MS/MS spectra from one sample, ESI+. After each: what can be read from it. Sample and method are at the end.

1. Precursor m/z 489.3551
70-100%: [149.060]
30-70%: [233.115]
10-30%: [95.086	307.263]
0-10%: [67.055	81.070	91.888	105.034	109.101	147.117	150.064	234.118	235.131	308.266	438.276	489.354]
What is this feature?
By mass alone: 95.086 C7H11+, 81.070 C6H9+, 67.055 C5H7+. Ranked ion formulas (unconfirmed): C28H50NaO5+, score 0.08. Eluted at 448 s.

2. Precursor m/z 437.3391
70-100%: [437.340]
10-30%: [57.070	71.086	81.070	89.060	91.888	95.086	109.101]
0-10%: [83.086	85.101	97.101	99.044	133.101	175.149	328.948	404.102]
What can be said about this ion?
Best ion formula, uncertain: C28H46NaO2+. Another ion of the same compound would help confirm this. Eluted at 449 s.
Peak assignments: 57.070 = C4H9+; 71.086 = C5H11+; 81.070 = C6H9+; 83.086 = C6H11+; 85.101 = C6H13+; 95.086 = C7H11+; 97.101 = C7H13+; 99.044 = C5H7O2+; 109.101 = C8H13+; 133.101 = C10H13+; 175.149 = C13H19+; 437.340 = C28H46NaO2+ (precursor)

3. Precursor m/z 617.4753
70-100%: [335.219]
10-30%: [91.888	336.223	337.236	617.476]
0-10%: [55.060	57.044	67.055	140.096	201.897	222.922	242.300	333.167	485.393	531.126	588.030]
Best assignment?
Best ion formula, uncertain: C36H66NaO6+. Eluted at 451 s.
Peak assignments: 67.055 = C5H7+; 335.219 = C18H32NaO4+; 337.236 = C18H34NaO4+; 617.476 = C36H66NaO6+ (precursor)

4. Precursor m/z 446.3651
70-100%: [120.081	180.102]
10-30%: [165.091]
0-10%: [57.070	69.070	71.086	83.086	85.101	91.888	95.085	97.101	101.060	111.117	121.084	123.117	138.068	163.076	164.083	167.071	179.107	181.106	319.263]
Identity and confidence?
[M+H]+ of C28H47NO3; a weak lead is 2-(octadecanoylamino)-4-phenylbutanoic acid, CCCCCCCCCCCCCCCCCC(=O)NC(CCc1ccccc1)C(=O)O or something close to it. Class: Carboxylic acids and derivatives. Eluted at 455 s.
Peak assignments: 57.070 = C4H9+; 69.070 = C5H9+; 71.086 = C5H11+; 95.085 = C7H11+; 101.060 = C5H9O2+; 120.081 = C8H10N+; 163.076 = C10H11O2+; 165.091 = C10H13O2+; 167.071 = C9H11O3+; 180.102 = C10H14NO2+; 319.263 = C21H35O2+

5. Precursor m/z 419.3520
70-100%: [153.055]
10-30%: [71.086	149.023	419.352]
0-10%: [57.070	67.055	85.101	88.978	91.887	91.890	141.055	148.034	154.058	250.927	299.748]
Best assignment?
Ion C27H47O3+, likely [M+H]+ of C27H46O3; structure open. Eluted at 486 s.
Structure candidates for C27H46O3 [M+H]+, most likely first: CCCCCCCCCCCCCCCCCCCCC1=CC(=O)C=C(OC)C1=O (in silico): 8%; COc1c(O)cc(O)cc1CCC(C)CCCC(C)CCCC(C)CCC=C(C)C: 4%; something else: 88%
Peak assignments: 57.070 = C4H9+; 71.086 = C5H11+; 85.101 = C6H13+; 141.055 = C7H9O3+; 153.055 = C8H9O3+; 419.352 = C27H47O3+ (precursor)

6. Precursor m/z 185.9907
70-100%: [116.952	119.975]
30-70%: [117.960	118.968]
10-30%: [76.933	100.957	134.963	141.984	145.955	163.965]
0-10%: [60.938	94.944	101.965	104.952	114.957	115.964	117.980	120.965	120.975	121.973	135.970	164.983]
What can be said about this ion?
Likely inorganic or metal-containing ion. Eluted at 500 s.

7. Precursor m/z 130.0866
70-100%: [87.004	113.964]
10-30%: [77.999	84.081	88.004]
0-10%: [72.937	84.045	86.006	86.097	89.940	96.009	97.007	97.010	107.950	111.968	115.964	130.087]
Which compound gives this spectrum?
Ion C6H12NO2+, likely [M+H]+ of C6H11NO2; structure open. Much of the strong signal is not assigned to this ion. Eluted at 516 s.

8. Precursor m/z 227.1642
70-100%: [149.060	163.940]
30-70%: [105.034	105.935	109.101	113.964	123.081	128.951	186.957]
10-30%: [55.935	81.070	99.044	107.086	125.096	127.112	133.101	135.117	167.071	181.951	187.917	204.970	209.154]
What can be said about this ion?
Ion C13H23O3+, likely [M+H]+ of C13H22O3; structure open. Much of the strong signal is not assigned to this ion. Eluted at 532 s.

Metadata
Species: Homo sapiens
Acquired on: Q Exactive
Study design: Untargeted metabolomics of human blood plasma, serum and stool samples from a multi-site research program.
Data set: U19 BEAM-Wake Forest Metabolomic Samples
